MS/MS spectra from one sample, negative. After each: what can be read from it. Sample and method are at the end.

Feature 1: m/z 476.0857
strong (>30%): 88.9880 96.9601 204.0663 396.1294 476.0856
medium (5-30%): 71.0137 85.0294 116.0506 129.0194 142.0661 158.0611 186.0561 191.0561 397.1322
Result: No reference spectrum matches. No confident formula. Precursor loses SO3 to 396.1294. By mass alone: 158.0611 C10H8NO-, 142.0661 C10H8N-, 129.0194 C5H5O4-, 116.0506 C8H6N-, 85.0294 C4H5O2-, 71.0137 C3H3O2-. Collision energy 27.5.

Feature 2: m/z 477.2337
strong (>30%): 477.2361 [C22H37O11- (precursor)]
medium (5-30%): 57.0345 [C3H5O-] 59.0138 [C2H3O2-] 69.0345 [C4H5O-] 71.0138 [C3H3O2-] 85.0295 [C4H5O2-] 89.0244 [C3H5O3-] 97.0294 [C5H5O2-] 99.0087 [C4H3O3-] 99.0452 [C5H7O2-] 129.0194 [C5H5O4-] 191.0559 [C7H11O6-] 285.1705 [C15H25O5-] 301.0354
Result: Likely formula C22H38O11 ([M-H]-, ion C22H37O11-). (p = 0.87). Collision energy 27.5.

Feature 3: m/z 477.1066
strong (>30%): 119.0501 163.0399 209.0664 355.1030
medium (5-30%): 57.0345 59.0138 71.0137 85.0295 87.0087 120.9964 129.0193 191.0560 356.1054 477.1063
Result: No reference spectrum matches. Candidate ion formulas, none certain: C19H25O12S- 0.64. Top candidate: [M-H]- of C19H26O12S. Under C19H25O12S-: fragments: 355.1030 C16H19O9-, 209.0664 C7H13O7-, 191.0560 C7H11O6-, 163.0399 C9H7O3-, 129.0193 C5H5O4-, 120.9964 C3H5O3S-, 119.0501 C8H7O-, 87.0087 C3H3O3-, 85.0295 C4H5O2-, 71.0137 C3H3O2-, 59.0138 C2H3O2-, 57.0345 C3H5O-. Collision energy 27.5.

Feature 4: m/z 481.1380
strong (>30%): 96.9600 [HO4S-] 113.0244 [C5H5O3-] 481.1379 [C19H29O12S- (precursor)]
medium (5-30%): 59.0138 [C2H3O2-] 71.0137 [C3H3O2-] 79.9573 85.0295 [C4H5O2-] 138.9706 [C2H3O5S-] 175.0247 [C6H7O6-] 241.0021 [C6H9O8S-] 256.9969 [C6H9O9S-]
weak (<5%): 80.9651 [HO3S-] 95.0139 [C5H3O2-] 99.0088 [C4H3O3-]
Result: Likely formula C19H30O12S ([M-H]-, ion C19H29O12S-). (p = 0.86). Collision energy 27.5.

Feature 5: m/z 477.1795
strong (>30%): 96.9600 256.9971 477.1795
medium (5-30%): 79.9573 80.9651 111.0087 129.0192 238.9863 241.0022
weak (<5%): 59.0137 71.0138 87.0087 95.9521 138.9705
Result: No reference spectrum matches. No confident formula. By mass alone: 111.0087 C5H3O3-, 87.0087 C3H3O3-, 71.0138 C3H3O2-, 59.0137 C2H3O2-. Collision energy 27.5.

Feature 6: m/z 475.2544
strong (>30%): 59.0138 [C2H3O2-]
weak (<5%): 71.0138 89.0244 101.0245
Result: Ion formula probably C23H39O10-. (p = 0.69). Collision energy 27.5.

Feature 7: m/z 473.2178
strong (>30%): 59.0138 [C2H3O2-] 78.9590
medium (5-30%): 152.9960 171.0060
weak (<5%): 96.9694
Result: Ion formula probably C26H33O8-. (p = 0.53). Collision energy 27.5.

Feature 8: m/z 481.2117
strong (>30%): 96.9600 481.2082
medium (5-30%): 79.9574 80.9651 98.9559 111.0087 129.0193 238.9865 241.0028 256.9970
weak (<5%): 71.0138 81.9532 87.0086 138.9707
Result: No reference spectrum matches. Candidate ion formulas, none certain: C21H37O10S- 0.25. By mass alone: 111.0087 C5H3O3-, 87.0086 C3H3O3-. Collision energy 27.5.

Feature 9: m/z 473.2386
strong (>30%): 59.0138 [C2H3O2-]
weak (<5%): 96.9600
Result: Ion formula probably C23H37O10-. (p = 0.51). Collision energy 27.5.

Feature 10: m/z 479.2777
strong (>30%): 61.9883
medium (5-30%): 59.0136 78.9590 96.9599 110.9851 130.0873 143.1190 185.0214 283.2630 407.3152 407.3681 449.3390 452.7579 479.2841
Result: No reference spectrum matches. No confident formula. By mass alone: 143.1190 C7H15N2O-, 130.0873 C6H12NO2-, 59.0136 C2H3O2-. Collision energy 27.5.

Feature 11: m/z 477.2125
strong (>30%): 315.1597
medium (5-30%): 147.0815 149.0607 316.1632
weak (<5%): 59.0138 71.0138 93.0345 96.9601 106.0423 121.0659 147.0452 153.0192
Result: Likely formula C25H34O9 ([M-H]-, ion C25H33O9-). Collision energy 27.5.

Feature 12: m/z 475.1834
strong (>30%): 59.0137 [C2H3O2-] 71.0138 [C3H3O2-] 89.0244 [C3H5O3-] 134.0611 148.0403 149.0453 [C5H9O5-] 295.1084 431.1914
medium (5-30%): 99.0087 [C4H3O3-] 101.0244 [C4H5O3-] 113.0242 [C5H5O3-] 160.0403 267.1136 415.1610 [C19H27O10- loss of C2H4O2]
Result: Ion formula probably C21H31O12-. (p = 0.82). Collision energy 27.5.

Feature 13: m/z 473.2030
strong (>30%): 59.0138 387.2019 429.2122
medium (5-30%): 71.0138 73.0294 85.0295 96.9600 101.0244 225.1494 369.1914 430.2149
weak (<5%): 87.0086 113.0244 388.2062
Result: Likely formula C22H34O11 ([M-H]-, ion C22H33O11-). Collision energy 27.5.

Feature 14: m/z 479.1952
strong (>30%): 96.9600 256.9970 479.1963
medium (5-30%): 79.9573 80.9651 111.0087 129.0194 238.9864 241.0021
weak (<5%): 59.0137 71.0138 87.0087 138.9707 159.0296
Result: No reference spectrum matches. Candidate ion formulas, none certain: C21H35O10S- 0.83. Top candidate: [M-H]- of C21H36O10S. Under C21H35O10S-: fragment formulas: 256.9970 C6H9O9S-, 241.0021 C6H9O8S-, 238.9864 C6H7O8S-, 159.0296 C6H7O5-, 138.9707 C2H3O5S-, 129.0194 C5H5O4-, 111.0087 C5H3O3-, 96.9600 HO4S-, 87.0087 C3H3O3-, 80.9651 HO3S-, 71.0138 C3H3O2-, 59.0137 C2H3O2-. Collision energy 27.5.

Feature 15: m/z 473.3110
strong (>30%): 279.2326 [C18H31O2-]
medium (5-30%): 280.2364 411.3264 429.3371
weak (<5%): 133.0290 135.0452 161.0238 175.0397 430.3390
Result: Ion formula probably C25H45O8-. (p = 0.69). Collision energy 27.5.
Ranked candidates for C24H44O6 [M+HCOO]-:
CCCCCC=CCC=CCCCCCCCC(=O)OCC(O)COCC(O)CO (in silico), p=0.15
other, p=0.85

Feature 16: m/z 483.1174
strong (>30%): 96.9600 [HO4S-] 483.1197 [C18H27O13S- (precursor)]
medium (5-30%): 79.9573 95.9522 225.0073 [C6H9O7S-] 241.0020 [C6H9O8S-]
weak (<5%): 59.0138 71.0136 80.9652 110.9756 138.9705 241.1198 256.9967 262.1082
Result: Likely formula C18H28O13S ([M-H]-, ion C18H27O13S-). (p = 0.80). Collision energy 27.5.

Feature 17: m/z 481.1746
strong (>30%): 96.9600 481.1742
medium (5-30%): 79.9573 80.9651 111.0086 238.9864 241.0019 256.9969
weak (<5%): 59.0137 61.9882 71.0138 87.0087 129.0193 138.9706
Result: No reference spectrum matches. No confident formula. By mass alone: 111.0086 C5H3O3-, 87.0087 C3H3O3-, 71.0138 C3H3O2-, 59.0137 C2H3O2-. Collision energy 27.5.

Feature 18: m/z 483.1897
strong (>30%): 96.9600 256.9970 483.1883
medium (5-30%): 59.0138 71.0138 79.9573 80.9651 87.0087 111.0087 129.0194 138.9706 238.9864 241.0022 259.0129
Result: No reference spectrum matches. No confident formula. By mass alone: 129.0194 C5H5O4-, 111.0087 C5H3O3-, 87.0087 C3H3O3-, 71.0138 C3H3O2-, 59.0138 C2H3O2-. Collision energy 27.5.

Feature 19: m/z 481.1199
strong (>30%): 59.0137 [C2H3O2-] 85.0294 [C4H5O2-] 113.0244 [C5H5O3-]
medium (5-30%): 57.0344 [C3H5O-] 71.0138 [C3H3O2-] 75.0086 [C2H3O3-] 95.0137 [C5H3O2-] 96.9600 99.0088 [C4H3O3-] 143.0344 [C6H7O4-] 175.0247 [C6H7O6-]
weak (<5%): 103.0038 [C3H3O4-] 125.0245 [C6H5O3-] 185.0446
Result: Ion formula probably C18H25O15-. (p = 0.65). Collision energy 27.5.

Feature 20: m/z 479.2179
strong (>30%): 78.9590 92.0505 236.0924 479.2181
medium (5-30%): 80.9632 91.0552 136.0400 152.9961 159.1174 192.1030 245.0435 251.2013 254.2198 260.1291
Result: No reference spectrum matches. No confident formula. By mass alone: 92.0505 C6H6N-, 91.0552 C7H7-. Collision energy 27.5.

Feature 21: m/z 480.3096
strong (>30%): 255.2326 [C16H31O2-] 480.3087 [C23H47NO7P- (precursor)]
medium (5-30%): 78.9590 [O3P-] 224.0690 [C7H15NO5P-] 256.2360
weak (<5%): 152.9957 168.0430
Result: Likely formula C23H48NO7P ([M-H]-, ion C23H47NO7P-). Likely class: Glycerophospholipids. (p = 0.99). Collision energy 27.5.
Ranked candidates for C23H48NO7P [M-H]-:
CCCCCCCCCCCCCCCC(=O)OCC(O)COP(=O)(O)OCCN(C)C, p=0.30
other, p=0.70

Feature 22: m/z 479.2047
strong (>30%): 78.9590 [O3P-] 152.9957 [C3H6O5P-]
medium (5-30%): 96.9696 [H2O4P-] 479.2033 [C21H36O10P- (precursor)]
weak (<5%): 59.0137 61.9883 96.9602 171.0063 [C3H8O6P-]
Result: Likely formula C21H37O10P ([M-H]-, ion C21H36O10P-). (p = 0.71). Collision energy 27.5.

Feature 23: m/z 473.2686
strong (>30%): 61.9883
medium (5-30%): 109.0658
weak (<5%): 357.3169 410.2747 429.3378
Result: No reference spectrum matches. Candidate ion formulas, none certain: C23H41N2O6S- 0.30. By mass alone: 109.0658 C7H9O-. Collision energy 27.5.

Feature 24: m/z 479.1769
strong (>30%): 59.0137 [C2H3O2-] 71.0138 [C3H3O2-] 89.0244 [C3H5O3-] 96.9601 101.0243 [C4H5O3-] 419.1552
medium (5-30%): 61.9883 73.0294 [C3H5O2-] 85.0295 [C4H5O2-] 113.0243 [C5H5O3-] 119.0351 [C4H7O4-] 161.0455 [C6H9O5-] 179.0558 [C6H11O6-] 257.1027 [C12H17O6-]
Result: Composition C20H31O13-; not identified further. (p = 1.00). Collision energy 27.5.

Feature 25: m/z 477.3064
strong (>30%): 255.2327 [C16H31O2-] 269.2482
medium (5-30%): 59.0138 [C2H3O2-] 71.0137 [C3H3O2-] 101.0245 [C4H5O3-] 113.0245 [C5H5O3-] 270.2516 279.2324 297.2431 [C18H33O3-]
weak (<5%): 73.0293 [C3H5O2-] 78.9589 256.2360 267.2328 [C17H31O2-] 313.2370
Result: Ion formula probably C24H45O9-. (p = 0.82). Collision energy 27.5.

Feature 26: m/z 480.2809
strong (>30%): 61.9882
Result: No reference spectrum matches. Candidate ion formulas, none certain: C22H42NO10- 0.79. Collision energy 27.5.

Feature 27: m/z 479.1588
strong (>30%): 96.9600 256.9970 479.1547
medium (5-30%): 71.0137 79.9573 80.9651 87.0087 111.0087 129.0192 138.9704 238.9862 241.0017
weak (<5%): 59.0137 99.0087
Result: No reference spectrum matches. No confident formula. By mass alone: 111.0087 C5H3O3-, 99.0087 C4H3O3-, 87.0087 C3H3O3-, 71.0137 C3H3O2-, 59.0137 C2H3O2-. Collision energy 27.5.

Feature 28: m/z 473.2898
strong (>30%): 160.0165 175.0399 [C10H7O3-] 473.2896 [C28H41O6- (precursor)]
medium (5-30%): 132.0215 133.0294 [C8H5O2-] 134.0375 [C8H6O2-•] 161.0246 [C9H5O3-] 193.0500 297.2435 [C18H33O3-] 441.2634
weak (<5%): 135.0457 [C8H7O2-] 137.0241 [C7H5O3-] 148.0527 161.0605 [C10H9O2-]
Result: [M-H]- of C28H42O6; a weak lead is COc1cc(C=CC(=O)OCCCCCCCCC=CCCCCCCCC(=O)O)ccc1O or something close to it. Likely class: Cinnamic acids and derivatives. (p = 0.53). Collision energy 27.5.
Ranked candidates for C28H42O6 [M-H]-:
COc1cc(C=CC(=O)OCCCCCCCCC=CCCCCCCCC(=O)O)ccc1O, p=0.53
COC(=O)C=CCCCCCCCCCCCCCCOC(=O)C=Cc1ccc(O)c(OC)c1, p=0.10
other, p=0.37

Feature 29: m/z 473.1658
strong (>30%): 59.0138 [C2H3O2-] 429.1760
medium (5-30%): 71.0137 [C3H3O2-] 73.0294 [C3H5O2-] 101.0244 [C4H5O3-] 207.1025 [C12H15O3-] 387.1653 430.1802
weak (<5%): 83.0137 89.0243 113.0244 163.1125 [C11H15O-] 165.0553 369.1550
Result: Likely formula C21H30O12 ([M-H]-, ion C21H29O12-). (p = 0.98). Collision energy 27.5.

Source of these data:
Study organism: Bassia scoparia
Acquired on: Q Exactive
Data set: Reference metabolome of Bassia scoparia, several tissues, redundant spectra removed
